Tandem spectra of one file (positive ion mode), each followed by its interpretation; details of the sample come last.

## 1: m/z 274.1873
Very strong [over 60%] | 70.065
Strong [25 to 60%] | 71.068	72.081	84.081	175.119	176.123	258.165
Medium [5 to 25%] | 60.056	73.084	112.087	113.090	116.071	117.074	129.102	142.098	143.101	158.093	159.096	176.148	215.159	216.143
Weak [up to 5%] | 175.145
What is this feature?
C11H24N5O3+; most likely C11H23N5O3 as [M+H]+. No structure assigned. Likely class: Carboxylic acids and derivatives. Retention 45 s.
Peak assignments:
  70.065 C4H8N+
  72.081 C4H10N+
  84.081 C5H10N+
  112.087 C5H10N3+
  116.071 C5H10NO2+
  129.102 C6H13N2O+
  142.098 C6H12N3O+
  158.093 C6H12N3O2+
  175.119 C6H15N4O2+ loss of C5H9NO
  175.145 C8H19N2O2+ loss of C3H5N3O

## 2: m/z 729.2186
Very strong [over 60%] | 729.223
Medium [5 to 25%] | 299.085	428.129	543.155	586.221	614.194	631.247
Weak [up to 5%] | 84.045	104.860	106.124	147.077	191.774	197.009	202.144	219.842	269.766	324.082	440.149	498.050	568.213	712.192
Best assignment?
Losses from the precursor: NH3 to 712.192. By mass alone: 147.077 C5H11N2O3+, 84.045 C4H6NO+. Commonly read as 84.045 (glutamate or glutamine fragment), though other structures fit. No formula scored well. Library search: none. Retention 28 s.

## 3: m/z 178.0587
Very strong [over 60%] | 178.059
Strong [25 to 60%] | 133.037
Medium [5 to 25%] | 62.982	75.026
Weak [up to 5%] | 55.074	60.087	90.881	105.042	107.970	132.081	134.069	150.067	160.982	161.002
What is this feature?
Likely histidine, NC(Cc1c[nH]cn1)C(=O)O (C6H9N3O2, [M+Na]+). Likely class: Carboxylic acids and derivatives. Retention 38 s.
Peak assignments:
  105.042 C4H6N2Na+ loss of C2H3NO2
  133.037 C5H6N2NaO+ loss of CH3NO
  134.069 C5H9N3Na+ loss of CO2
  178.059 precursor
Structure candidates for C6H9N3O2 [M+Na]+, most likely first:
  0.79 histidine, NC(Cc1c[nH]cn1)C(=O)O
  0.05 NC(Cc1cn2n1C2)C(=O)O
  0.03 2-amino-3-(4H-pyrazol-3-yl)propanoic acid, NC(CC1=NN=CC1)C(=O)O
  0.13 other

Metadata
Source: Bifidobacterium longum
Mass spectrometer: Orbitrap Fusion Lumos
Preparation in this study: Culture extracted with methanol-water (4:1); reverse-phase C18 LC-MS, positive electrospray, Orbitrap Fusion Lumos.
Extract: methanol-water (4:1)
Material: culture
Method: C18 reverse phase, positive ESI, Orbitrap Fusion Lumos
Time: 8 hours
Treatment: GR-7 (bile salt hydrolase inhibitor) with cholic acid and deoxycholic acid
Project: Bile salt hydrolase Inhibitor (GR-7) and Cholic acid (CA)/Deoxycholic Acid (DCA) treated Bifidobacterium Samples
Keywords: Bifidobacterium, Bile Acids, GR-7
Repository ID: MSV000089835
